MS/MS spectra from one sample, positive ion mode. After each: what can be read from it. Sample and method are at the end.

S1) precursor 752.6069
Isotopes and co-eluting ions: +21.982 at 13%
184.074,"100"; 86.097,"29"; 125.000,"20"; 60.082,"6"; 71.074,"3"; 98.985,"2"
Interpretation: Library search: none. Formula: undetermined. Small ions: 86.097 C5H12N+. tR 5.2 min. CE 40.

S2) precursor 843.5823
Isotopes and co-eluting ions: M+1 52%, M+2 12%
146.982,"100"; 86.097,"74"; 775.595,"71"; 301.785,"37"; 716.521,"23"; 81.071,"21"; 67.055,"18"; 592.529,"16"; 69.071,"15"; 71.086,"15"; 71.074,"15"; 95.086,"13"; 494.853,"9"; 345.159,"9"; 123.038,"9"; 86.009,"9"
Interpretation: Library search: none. Formula: undetermined. Small ions: 95.086 C7H11+, 86.097 C5H12N+, 81.071 C6H9+, 71.086 C5H11+. Often a marker: 86.097 (leucine or isoleucine immonium); isomers are possible. tR 5.3 min. CE 40.

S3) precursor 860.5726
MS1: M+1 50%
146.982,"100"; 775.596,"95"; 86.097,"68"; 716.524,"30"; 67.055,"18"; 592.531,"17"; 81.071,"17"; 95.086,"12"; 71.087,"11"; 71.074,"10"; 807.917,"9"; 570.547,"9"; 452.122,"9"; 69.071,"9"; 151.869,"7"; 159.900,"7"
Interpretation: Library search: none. Formula: undetermined. Small ions: 95.086 C7H11+, 86.097 C5H12N+, 81.071 C6H9+. Often a marker: 86.097 (leucine or isoleucine immonium); isomers are possible. tR 5.2 min. CE 40.

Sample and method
Acquired on: Thermo Q Exactive HF hybrid Orbitrap
Study design: Human A549 lung cells were infected with the obligate intracellular bacterium Rickettsia parkeri or mock-infected, and analysed by metabolomics and lipidomics after 4 days. The aim was to find host metabolic pathways depleted in infected cells that match pathways predicted to be lost in Rickettsiaceae.
Run type: blank
Title: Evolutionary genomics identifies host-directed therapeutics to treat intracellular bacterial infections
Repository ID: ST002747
